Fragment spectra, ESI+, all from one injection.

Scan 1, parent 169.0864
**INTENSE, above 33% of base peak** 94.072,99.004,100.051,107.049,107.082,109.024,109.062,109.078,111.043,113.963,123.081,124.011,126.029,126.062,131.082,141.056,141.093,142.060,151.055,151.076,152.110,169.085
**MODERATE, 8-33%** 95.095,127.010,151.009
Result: C9H13O3+; most likely C9H12O3 as [M+H]+. No structure assigned. Retention 1.8 min.

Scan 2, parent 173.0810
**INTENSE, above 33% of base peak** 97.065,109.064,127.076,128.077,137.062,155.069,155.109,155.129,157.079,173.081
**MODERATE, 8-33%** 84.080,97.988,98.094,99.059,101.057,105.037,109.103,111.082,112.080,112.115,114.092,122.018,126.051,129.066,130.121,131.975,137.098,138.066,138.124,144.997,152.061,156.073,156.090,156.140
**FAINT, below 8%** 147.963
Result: Neutral losses: CH2O2 + H2O to 109.064. Fragments with one fitting formula: 97.065 C6H9O+. Retention 1.8 min.

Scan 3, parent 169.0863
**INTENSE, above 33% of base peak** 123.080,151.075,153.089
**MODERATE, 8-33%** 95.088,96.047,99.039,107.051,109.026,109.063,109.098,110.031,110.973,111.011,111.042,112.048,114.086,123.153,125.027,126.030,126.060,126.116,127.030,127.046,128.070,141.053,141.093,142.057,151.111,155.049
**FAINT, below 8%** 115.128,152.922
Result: C9H13O3+; most likely C9H12O3 as [M+H]+. No structure assigned. Retention 1.9 min.

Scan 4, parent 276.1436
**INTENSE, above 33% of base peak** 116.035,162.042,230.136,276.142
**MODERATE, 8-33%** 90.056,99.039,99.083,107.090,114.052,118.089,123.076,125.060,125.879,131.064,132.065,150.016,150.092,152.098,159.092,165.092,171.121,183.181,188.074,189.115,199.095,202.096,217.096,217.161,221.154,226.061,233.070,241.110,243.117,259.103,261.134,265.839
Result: Neutral losses: CH2O2 to 230.136. Fragments with one fitting formula: 150.092 C9H12NO+, 132.065 C5H10NO3+, 125.060 C7H9O2+, 116.035 C4H6NO3+, 90.056 C3H8NO2+. Retention 1.7 min.

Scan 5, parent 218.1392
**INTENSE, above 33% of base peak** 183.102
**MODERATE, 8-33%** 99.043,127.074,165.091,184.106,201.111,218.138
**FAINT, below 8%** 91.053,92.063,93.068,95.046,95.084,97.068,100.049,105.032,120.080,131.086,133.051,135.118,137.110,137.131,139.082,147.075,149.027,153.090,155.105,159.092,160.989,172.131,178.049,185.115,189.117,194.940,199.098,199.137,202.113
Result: C10H20NO4+; most likely C10H16O4 as [M+NH4]+. No structure assigned. A better scan would help confirm this. Retention 2.0 min.
Assigned peaks: m/z 218.138 C10H20NO4+ (precursor); m/z 183.102 C10H15O3+ loss of H2O + NH3; m/z 165.091 C10H13O2+ loss of 2 H2O + NH3
Ranked candidates for C10H16O4 [M+NH4]+: 6,9-dioxo-decanoic acid, CC(=O)CCC(=O)CCCCC(=O)O: 0.29; 2-[1-(carboxymethyl)cyclohexyl]acetic acid, O=C(O)CC1(CC(=O)O)CCCCC1: 0.04; other: 0.67

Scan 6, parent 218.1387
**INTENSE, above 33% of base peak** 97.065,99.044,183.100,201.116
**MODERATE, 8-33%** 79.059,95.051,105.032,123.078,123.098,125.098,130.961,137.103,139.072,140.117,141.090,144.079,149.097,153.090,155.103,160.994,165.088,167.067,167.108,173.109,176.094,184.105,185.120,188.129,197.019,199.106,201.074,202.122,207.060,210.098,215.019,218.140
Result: Composition C10H20NO4+; not identified further. Much of the strong signal is not assigned to this ion. Retention 1.8 min.

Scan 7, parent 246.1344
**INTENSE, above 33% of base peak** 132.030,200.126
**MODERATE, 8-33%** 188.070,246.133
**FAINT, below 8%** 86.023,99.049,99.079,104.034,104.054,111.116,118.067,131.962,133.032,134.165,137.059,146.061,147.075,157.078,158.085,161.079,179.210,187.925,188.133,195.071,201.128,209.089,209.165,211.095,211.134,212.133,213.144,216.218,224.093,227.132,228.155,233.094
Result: Tentative composition C11H20NO5+. A better scan would help confirm this. Retention 1.9 min.
Assigned peaks: m/z 246.133 C11H20NO5+ (precursor); m/z 132.030 C4H6NO4+; m/z 104.034 C3H6NO3+; m/z 86.023 C3H4NO2+

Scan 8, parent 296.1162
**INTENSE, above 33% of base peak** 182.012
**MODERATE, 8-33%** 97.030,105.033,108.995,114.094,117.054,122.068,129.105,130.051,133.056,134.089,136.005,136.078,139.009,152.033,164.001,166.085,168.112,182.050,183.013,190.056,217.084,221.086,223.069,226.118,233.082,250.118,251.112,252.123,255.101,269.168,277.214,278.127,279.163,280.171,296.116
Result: Fragments with one fitting formula: 130.051 C5H8NO3+, 117.054 C5H9O3+. Retention 2.0 min.

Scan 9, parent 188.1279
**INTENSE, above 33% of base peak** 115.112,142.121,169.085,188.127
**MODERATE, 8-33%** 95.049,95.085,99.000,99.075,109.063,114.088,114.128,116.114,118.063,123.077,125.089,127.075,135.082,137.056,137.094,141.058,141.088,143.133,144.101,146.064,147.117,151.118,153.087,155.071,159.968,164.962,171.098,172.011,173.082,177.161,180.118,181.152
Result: C9H18NO3+; most likely C9H17NO3 as [M+H]+. No structure assigned. Much of the strong signal is not assigned to this ion. Retention 1.9 min.

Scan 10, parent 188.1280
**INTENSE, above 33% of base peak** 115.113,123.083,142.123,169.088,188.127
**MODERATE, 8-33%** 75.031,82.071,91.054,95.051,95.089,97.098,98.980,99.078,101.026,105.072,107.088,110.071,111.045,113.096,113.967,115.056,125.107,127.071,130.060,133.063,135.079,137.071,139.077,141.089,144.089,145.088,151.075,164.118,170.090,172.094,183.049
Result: Composition C9H18NO3+; not identified further. Much of the strong signal is not assigned to this ion. Retention 2.0 min.

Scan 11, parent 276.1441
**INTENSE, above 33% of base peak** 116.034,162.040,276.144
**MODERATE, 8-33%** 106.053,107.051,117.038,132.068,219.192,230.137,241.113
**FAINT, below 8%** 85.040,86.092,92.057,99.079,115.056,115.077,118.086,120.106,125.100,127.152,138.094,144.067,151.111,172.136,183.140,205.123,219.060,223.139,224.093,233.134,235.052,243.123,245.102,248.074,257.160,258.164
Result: Fragments with one fitting formula: 118.086 C5H12NO2+, 116.034 C4H6NO3+, 85.040 C3H5N2O+. Retention 1.9 min.

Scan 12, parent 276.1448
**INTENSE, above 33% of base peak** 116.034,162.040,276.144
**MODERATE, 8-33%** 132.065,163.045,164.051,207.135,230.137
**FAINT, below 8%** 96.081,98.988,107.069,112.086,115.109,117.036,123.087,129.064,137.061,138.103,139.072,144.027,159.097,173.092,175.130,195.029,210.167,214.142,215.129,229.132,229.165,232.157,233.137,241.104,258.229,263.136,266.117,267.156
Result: Fragments with one fitting formula: 132.065 C5H10NO3+, 116.034 C4H6NO3+, 107.069 C4H11O3+, 96.081 C6H10N+. Retention 2.0 min.

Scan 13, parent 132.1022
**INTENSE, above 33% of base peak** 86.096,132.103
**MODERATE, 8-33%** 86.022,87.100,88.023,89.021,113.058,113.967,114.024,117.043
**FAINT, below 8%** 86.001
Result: C6H14NO2+; most likely C6H13NO2 as [M+H]+. No structure assigned. Retention 2.0 min.

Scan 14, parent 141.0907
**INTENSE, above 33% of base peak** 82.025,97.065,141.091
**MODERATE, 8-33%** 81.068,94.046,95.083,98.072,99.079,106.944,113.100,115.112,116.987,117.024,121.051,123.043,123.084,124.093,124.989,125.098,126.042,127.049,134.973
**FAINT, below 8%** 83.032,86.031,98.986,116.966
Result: Tentative composition C8H13O2+. Retention 1.7 min.

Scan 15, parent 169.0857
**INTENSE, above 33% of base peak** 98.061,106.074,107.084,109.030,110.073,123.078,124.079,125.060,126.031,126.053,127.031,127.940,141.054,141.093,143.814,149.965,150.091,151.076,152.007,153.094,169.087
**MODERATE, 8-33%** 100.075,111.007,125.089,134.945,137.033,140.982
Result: Tentative composition C9H13O3+. Retention 1.9 min.

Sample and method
Organism: Homo sapiens
Instrument: maXis
Preparation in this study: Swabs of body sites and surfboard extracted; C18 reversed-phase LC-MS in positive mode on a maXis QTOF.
This injection: material: skin swab: Nose; method: C18 reversed phase, positive mode, maXis
Data set: Surferbiome Ireland
Repository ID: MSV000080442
